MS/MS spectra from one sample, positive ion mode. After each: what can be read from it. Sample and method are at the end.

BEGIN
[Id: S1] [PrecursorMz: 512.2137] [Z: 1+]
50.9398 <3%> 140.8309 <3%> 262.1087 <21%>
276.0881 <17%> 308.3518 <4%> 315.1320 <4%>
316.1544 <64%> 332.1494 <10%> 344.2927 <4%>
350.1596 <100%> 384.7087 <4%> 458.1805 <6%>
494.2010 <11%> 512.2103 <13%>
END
C24H34NO11+; most likely C24H33NO11 as [M+H]+. No structure assigned. Estimated probability 0.78. Retention time: 339 s.
Peak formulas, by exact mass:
512.2103 = precursor
494.2010 = C24H32NO10+
458.1805 = C24H28NO8+
350.1596 = C18H24NO6+
332.1494 = C18H22NO5+
316.1544 = C18H22NO4+
276.0881 = C14H14NO5+
262.1087 = C14H16NO4+

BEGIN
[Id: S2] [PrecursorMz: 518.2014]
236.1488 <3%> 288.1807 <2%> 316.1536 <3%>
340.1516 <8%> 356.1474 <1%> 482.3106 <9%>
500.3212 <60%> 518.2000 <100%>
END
Composition C24H33NNaO10+; not identified further. A better scan would help confirm this. Retention time: 340 s.

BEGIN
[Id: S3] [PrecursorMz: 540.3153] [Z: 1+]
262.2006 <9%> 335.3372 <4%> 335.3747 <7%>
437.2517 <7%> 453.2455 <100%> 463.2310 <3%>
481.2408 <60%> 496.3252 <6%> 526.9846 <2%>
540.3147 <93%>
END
Best ion formula, uncertain: C26H47NNaO9+. Another ion of the same compound would help confirm this. Estimated probability 0.83. Retention time: 340 s.
Peak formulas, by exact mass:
540.3147 = precursor
496.3252 = C25H47NNaO7+
481.2408 = C23H38NaO9+
453.2455 = C22H38NaO8+
262.2006 = C13H28NO4+

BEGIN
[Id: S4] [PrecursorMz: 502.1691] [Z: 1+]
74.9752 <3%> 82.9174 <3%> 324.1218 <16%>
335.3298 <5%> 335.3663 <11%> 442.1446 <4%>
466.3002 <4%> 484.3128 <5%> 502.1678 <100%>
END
Best ion formula, uncertain: C23H29NNaO10+. A better scan would help confirm this. Retention time: 341 s.

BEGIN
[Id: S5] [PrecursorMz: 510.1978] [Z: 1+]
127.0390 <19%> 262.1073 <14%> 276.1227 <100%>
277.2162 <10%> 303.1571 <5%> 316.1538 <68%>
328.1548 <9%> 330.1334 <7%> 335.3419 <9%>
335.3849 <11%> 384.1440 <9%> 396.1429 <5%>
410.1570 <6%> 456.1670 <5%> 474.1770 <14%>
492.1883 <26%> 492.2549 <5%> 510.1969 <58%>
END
Best ion formula, uncertain: C24H32NO11+. Estimated probability 0.66. Retention time: 344 s.
Peak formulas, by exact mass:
510.1969 = precursor
492.1883 = C24H30NO10+
474.1770 = C24H28NO9+
456.1670 = C24H26NO8+
396.1429 = C22H22NO6+
384.1440 = C21H22NO6+
330.1334 = C18H20NO5+
328.1548 = C19H22NO4+
316.1538 = C18H22NO4+
277.2162 = C18H29O2+
276.1227 = C15H18NO4+
262.1073 = C14H16NO4+
127.0390 = C6H7O3+

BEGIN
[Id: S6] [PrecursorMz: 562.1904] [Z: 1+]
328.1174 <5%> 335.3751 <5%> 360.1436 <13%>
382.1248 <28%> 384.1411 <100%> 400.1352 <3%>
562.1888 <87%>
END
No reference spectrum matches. Formula candidates: C25H33NNaO12+ 0.43; C27H32NO12+ 0.16. Retention time: 347 s.

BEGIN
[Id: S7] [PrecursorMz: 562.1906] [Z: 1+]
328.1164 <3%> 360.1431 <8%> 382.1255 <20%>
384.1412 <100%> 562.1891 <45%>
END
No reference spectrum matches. Formula candidates: C25H33NNaO12+ 0.38; C27H32NO12+ 0.24. Mass differences fit C6H12O6 to 382.1255. Retention time: 348 s.

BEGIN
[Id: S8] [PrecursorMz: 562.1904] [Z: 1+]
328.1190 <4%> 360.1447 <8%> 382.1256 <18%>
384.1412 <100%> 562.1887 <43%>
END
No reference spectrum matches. Formula candidates: C25H33NNaO12+ 0.49; C27H32NO12+ 0.14. Mass differences fit C6H12O6 to 382.1256. Retention time: 349 s.

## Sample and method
Sample origin: Ptelea trifoliata
Instrument: Orbitrap Fusion
Study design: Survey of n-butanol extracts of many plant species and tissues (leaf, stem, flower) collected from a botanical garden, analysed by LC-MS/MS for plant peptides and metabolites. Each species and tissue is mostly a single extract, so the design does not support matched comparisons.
Setting: botanical garden, adult live plants
Material: stem
Title: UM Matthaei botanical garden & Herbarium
Keywords: Plant peptides
Repository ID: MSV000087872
